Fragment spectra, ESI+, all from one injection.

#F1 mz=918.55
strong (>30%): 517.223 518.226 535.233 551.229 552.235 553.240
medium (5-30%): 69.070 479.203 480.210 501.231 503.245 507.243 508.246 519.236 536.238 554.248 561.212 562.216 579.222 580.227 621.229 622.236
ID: Best ion formula, uncertain: C55H73N4O8+. Class: Tetrapyrroles and derivatives. What was isolated is the M+1 isotope of that ion. Observed at 49 s.

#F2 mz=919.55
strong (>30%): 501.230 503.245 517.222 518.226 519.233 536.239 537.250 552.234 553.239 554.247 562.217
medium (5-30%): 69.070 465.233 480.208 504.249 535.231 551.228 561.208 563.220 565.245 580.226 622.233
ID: Best ion formula, uncertain: C55H73N4O8+. What was isolated is the M+2 isotope of that ion. Observed at 50 s.

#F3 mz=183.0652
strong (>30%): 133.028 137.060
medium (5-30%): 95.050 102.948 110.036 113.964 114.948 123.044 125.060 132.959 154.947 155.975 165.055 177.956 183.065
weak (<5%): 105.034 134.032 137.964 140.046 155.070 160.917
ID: By mass alone: 95.050 C6H7O+. Formula: undetermined. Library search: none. Observed at 82 s.

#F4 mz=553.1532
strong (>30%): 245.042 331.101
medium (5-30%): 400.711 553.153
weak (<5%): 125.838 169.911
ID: Formula: undetermined. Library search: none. Observed at 91 s.

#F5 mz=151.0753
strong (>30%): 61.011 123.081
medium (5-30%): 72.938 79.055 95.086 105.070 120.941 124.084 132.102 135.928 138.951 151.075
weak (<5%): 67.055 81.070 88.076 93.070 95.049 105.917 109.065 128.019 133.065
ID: By mass alone: 123.081 C8H11O+, 105.070 C8H9+, 95.086 C7H11+, 79.055 C6H7+. Formula: undetermined. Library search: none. Observed at 106 s.

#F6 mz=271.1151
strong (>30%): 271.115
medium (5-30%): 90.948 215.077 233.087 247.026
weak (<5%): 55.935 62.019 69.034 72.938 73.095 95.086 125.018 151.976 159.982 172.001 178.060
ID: By mass alone: 95.086 C7H11+, 69.034 C4H5O+. Formula: undetermined. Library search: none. Observed at 111 s.

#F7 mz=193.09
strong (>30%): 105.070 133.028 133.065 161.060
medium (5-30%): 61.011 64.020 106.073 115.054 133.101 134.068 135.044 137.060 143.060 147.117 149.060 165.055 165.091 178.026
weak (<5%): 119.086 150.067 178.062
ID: By mass alone: 133.101 C10H13+. Formula: undetermined. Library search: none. Observed at 117 s.

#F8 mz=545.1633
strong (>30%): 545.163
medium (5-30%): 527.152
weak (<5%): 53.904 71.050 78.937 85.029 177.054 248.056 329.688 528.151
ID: By mass alone: 85.029 C4H5O2+, 71.050 C4H7O+. Formula: undetermined. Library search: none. Observed at 118 s.

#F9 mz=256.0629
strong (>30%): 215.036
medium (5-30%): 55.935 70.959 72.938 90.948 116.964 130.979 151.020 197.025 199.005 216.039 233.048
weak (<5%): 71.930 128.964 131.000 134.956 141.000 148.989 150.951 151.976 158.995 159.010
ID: Probably not a sample metabolite as such: iron adduct ion, FeC10H18NO3+. Observed at 121 s.

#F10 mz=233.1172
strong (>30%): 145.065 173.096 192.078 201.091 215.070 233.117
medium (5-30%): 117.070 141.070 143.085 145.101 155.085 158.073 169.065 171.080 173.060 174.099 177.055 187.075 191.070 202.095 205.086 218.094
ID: By mass alone: 155.085 C12H11+, 145.101 C11H13+, 143.085 C11H11+, 141.070 C11H9+, 117.070 C9H9+. Formula: undetermined. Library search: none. Observed at 126 s.

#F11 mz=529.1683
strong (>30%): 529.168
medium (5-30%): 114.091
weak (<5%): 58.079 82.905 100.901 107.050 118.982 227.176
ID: By mass alone: 114.091 C6H12NO+, 107.050 C7H7O+. Formula: undetermined. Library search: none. Observed at 133 s.

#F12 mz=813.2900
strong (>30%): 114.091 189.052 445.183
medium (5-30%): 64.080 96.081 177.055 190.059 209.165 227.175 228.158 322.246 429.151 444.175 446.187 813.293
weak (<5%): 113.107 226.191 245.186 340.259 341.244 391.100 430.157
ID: By mass alone: 114.091 C6H12NO+, 96.081 C6H10N+. Formula: undetermined. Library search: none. Observed at 159 s.

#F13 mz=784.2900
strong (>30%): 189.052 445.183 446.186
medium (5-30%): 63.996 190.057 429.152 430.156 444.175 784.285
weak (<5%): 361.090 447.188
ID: Best ion formula, uncertain: C38H48NaO16+. What was isolated is the M+1 isotope of that ion. Observed at 160 s.

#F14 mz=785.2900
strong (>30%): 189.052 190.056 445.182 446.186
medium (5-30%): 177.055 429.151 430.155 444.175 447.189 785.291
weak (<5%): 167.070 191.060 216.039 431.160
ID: C38H48NaO16+; most likely C38H48O16 as [M+Na]+. No structure assigned. What was isolated is the M+2 isotope of that ion. Observed at 161 s.

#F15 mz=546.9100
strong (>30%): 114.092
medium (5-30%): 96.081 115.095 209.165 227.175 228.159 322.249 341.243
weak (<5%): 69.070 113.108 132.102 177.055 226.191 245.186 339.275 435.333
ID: By mass alone: 114.092 C6H12NO+, 96.081 C6H10N+. Formula: undetermined. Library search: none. Observed at 165 s.

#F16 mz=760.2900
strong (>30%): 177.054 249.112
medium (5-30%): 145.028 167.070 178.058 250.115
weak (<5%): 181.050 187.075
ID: [M+H]+ of C38H46O16; a weak lead is COc1cc(C=CC(=O)OCC2OC(OCC3C(Cc4cc(OC)c(O)c(OC)c4)COC3c3cc(OC)c(O)c(OC)c3)C(O)C(O)C2O)ccc1O or something close to it. What was isolated is the M+1 isotope of that ion. Observed at 165 s.

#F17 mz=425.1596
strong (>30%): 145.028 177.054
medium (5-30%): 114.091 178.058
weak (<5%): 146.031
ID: By mass alone: 114.091 C6H12NO+. Formula: undetermined. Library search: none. Observed at 166 s.

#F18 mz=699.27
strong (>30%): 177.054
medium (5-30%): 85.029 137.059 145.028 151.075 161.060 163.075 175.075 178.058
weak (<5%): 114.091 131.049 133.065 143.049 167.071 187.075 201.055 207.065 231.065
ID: By mass alone: 85.029 C4H5O2+. Formula: undetermined. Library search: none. Observed at 168 s.

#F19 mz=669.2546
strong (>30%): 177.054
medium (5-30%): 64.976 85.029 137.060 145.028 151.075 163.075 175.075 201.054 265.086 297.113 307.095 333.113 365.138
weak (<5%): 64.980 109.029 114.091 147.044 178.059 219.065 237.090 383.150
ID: By mass alone: 85.029 C4H5O2+. Formula: undetermined. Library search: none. Observed at 168 s.

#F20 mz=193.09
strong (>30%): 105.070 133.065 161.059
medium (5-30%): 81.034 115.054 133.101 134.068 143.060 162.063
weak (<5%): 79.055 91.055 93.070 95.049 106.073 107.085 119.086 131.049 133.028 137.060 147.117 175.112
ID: By mass alone: 133.101 C10H13+. Formula: undetermined. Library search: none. Observed at 168 s.

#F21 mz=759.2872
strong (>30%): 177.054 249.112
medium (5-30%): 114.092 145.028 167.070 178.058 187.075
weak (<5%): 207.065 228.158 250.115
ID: By mass alone: 114.092 C6H12NO+. Formula: undetermined. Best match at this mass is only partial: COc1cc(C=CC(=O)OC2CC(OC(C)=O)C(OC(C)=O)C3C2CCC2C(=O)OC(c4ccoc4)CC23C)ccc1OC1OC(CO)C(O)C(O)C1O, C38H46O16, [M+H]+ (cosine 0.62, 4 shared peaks). Observed at 169 s.

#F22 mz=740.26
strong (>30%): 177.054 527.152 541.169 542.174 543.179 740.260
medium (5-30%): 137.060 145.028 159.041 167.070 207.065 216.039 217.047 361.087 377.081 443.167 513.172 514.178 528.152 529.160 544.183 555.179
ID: Formula: undetermined. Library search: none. Observed at 169 s.

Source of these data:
Source: Euphorbiaceae
Instrument: Q-Exactive Plus
Preparation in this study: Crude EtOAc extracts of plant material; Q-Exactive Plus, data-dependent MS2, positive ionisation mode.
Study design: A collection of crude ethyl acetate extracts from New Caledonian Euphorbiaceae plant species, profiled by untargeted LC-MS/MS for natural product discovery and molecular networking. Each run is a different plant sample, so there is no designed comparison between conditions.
Extract: ethyl acetate
Material: plant crude extract
Method: Q-Exactive Plus, ddMS2, positive mode
Setting: New Caledonia
Title: New Caledonian Euphorbiaceae part1
